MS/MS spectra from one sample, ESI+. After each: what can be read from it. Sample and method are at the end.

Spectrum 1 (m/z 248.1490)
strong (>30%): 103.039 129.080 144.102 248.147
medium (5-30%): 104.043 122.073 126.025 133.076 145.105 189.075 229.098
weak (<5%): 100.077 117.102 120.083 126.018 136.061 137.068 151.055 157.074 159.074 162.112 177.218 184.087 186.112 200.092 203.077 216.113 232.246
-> By mass alone: 133.076 C8H9N2+, 103.039 C4H7O3+. Formula: undetermined. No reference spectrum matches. Retention time: 518 s. Collision energy 15.

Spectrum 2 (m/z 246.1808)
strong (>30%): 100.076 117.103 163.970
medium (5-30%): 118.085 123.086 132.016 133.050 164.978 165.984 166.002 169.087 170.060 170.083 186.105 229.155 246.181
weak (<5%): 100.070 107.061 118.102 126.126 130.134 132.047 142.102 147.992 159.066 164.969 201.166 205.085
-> Losses from the precursor: NH3 to 229.155. By mass alone: 117.103 C5H13N2O+, 100.076 C5H10NO+. Formula: undetermined. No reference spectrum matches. Retention time: 499 s. Collision energy 15.

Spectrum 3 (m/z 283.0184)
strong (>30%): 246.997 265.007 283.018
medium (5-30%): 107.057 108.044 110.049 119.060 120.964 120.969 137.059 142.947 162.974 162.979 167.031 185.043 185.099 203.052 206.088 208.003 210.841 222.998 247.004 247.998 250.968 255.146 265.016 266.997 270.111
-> Ion formula C6H13NaO9P+; adduct and structure open. Retention time: 743 s. Collision energy 15.

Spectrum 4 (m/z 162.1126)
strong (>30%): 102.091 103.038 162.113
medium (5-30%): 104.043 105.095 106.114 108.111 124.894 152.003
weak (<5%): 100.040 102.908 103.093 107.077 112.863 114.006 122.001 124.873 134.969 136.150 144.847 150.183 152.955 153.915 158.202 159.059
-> Ion formula probably C7H16NO3+. Estimated probability 0.76. Retention time: 606 s. Collision energy 15.
Peak assignments: 102.091 = C5H12NO+ loss of C2H4O2; 103.038 = C4H7O3+ loss of C3H9N; 162.113 = C7H16NO3+ precursor

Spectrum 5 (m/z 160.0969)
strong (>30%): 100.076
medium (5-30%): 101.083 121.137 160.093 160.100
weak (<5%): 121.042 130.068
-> Ion formula probably C7H14NO3+. Estimated probability 0.54. Retention time: 571 s. Collision energy 15.
Peak assignments: 100.076 = C5H10NO+ loss of C2H4O2
Candidates for C7H13NO3 [M+H]+, with the chance of each: 36% C2:0 N-Acyl 5-aminovaleric acid, CC(=O)NCCCCC(=O)O; 64% other

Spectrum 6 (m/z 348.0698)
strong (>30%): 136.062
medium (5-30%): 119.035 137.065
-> Likely adenosine 5'-monophosphate, Nc1ncnc2c1ncn2C1OC(COP(=O)(O)O)C(O)C1O or a close isomer (C10H14N5O7P, [M+H]+). Estimated probability 0.84. Retention time: 654 s. Collision energy 15.
Peak assignments: 136.062 = C5H6N5+
Candidates for C10H14N5O7P [M+H]+, with the chance of each: 30% adenosine 5'-monophosphate, Nc1ncnc2c1ncn2C1OC(COP(=O)(O)O)C(O)C1O; 5% 3'-AMP, Nc1ncnc2c1ncn2C1OC(CO)C(OP(=O)(O)O)C1O; 4% 2'-Adenylic acid, Nc1ncnc2c1ncn2C1OC(CO)C(O)C1OP(=O)(O)O; 61% other

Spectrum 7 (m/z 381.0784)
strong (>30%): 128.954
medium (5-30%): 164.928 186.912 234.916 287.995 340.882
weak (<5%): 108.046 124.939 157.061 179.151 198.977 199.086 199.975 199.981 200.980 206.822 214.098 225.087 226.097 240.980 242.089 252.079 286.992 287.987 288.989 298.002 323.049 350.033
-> Reads as inorganic or metal-containing ion. Estimated probability 0.80. Retention time: 689 s. Collision energy 15.

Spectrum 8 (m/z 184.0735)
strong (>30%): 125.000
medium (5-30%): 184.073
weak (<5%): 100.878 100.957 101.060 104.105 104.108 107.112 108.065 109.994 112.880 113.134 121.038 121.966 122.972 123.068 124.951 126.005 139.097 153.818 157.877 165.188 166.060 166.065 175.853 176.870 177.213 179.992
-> Ion formula probably C5H15NO4P+. A better scan would help confirm this. Estimated probability 0.83. Retention time: 802 s. Collision energy 15.
Peak assignments: 125.000 = C2H6O4P+ loss of C3H9N; 184.073 = C5H15NO4P+ precursor

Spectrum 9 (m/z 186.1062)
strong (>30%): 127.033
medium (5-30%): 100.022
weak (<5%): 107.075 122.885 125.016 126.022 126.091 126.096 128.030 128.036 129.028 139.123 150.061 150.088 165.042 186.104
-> Losses from the precursor: C3H9N to 127.033. Candidate ion formulas, none certain: C8H16N3S+ 0.09. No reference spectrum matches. Retention time: 556 s. Collision energy 15.

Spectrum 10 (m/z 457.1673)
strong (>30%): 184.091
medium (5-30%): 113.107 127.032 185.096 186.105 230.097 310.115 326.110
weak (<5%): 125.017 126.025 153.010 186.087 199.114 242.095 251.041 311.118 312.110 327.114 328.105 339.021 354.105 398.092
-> By mass alone: 113.107 C6H13N2+. Candidate ion formulas, none certain: C18H29N6O4S2+ 0.12. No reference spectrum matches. Retention time: 557 s. Collision energy 15.

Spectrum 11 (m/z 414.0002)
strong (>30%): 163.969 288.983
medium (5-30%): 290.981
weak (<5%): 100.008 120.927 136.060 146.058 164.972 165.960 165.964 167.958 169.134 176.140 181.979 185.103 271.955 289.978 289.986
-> Reads as inorganic or metal-containing ion. Estimated probability 0.80. Retention time: 514 s. Collision energy 15.

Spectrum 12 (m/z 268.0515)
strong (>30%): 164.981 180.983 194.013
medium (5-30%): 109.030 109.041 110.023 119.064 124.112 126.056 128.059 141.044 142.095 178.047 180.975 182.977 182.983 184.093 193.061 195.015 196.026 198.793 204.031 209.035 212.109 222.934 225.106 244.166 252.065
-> Ion formula probably C9H15KN3O2S+. Another ion of the same compound would help confirm this. Much of the strong signal is not assigned to this ion. Retention time: 540 s. Collision energy 15.

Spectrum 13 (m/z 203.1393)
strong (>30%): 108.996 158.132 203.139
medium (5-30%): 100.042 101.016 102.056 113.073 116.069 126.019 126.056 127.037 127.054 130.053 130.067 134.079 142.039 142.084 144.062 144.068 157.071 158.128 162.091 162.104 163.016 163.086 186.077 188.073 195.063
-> Formula: undetermined. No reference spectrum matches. Retention time: 548 s. Collision energy 15.

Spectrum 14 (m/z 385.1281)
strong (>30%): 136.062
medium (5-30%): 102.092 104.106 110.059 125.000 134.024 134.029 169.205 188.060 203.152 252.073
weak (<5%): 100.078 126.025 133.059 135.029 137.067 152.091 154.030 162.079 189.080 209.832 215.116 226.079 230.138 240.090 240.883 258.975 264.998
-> [M+H]+ of C14H20N6O5S; best candidate, uncertain: S-adenosylhomocysteine, Nc1ncnc2c1ncn2C1OC(CSCCC(N)C(=O)O)C(O)C1O. Estimated probability 0.58. Retention time: 639 s. Collision energy 15.
Peak assignments: 102.092 = C5H12NO+; 104.106 = C5H14NO+; 134.024 = C7H4NO2+; 136.062 = C5H6N5+; 188.060 = C5H10N5OS+; 252.073 = C9H10N5O4+
Candidates for C14H20N6O5S [M+H]+, with the chance of each: 58% S-adenosylhomocysteine, Nc1ncnc2c1ncn2C1OC(CSCCC(N)C(=O)O)C(O)C1O; 42% other

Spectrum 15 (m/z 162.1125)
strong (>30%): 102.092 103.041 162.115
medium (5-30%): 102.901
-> Ion formula C7H16NO3+; adduct and structure open. A better scan would help confirm this. Estimated probability 0.98. Retention time: 625 s. Collision energy 15.
Peak assignments: 102.092 = C5H12NO+ loss of C2H4O2

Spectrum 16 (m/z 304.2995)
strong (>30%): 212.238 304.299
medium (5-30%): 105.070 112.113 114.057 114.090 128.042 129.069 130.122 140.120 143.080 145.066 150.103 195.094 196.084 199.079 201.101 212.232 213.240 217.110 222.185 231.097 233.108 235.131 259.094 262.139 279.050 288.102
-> Ion formula probably C21H38N+. Estimated probability 0.73. Retention time: 512 s. Collision energy 15.
Peak assignments: 105.070 = C8H9+; 112.113 = C7H14N+; 212.238 = C14H30N+ loss of C7H8; 304.299 = C21H38N+ precursor
Candidates for C21H38N [M]+, with the chance of each: 10% Benzododecinium, CCCCCCCCCCCC[N+](C)(C)Cc1ccccc1; 90% other

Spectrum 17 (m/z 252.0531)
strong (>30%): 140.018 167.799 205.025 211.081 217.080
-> Ion formula probably C8H14NO6S+. Another ion of the same compound would help confirm this. Much of the strong signal is not assigned to this ion. Retention time: 580 s. Collision energy 15.

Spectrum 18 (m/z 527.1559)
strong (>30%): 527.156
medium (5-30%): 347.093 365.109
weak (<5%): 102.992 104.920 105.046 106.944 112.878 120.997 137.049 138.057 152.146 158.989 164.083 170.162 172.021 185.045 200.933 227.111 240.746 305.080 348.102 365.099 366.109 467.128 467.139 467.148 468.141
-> Ion formula C18H32NaO16+; adduct and structure open. Retention time: 781 s. Collision energy 15.

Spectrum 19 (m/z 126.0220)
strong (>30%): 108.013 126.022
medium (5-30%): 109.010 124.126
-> Ion formula probably C2H8NO3S+. A better scan would help confirm this. Retention time: 509 s. Collision energy 15.

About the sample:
Acquired on: Waters SYNAPT G2-S
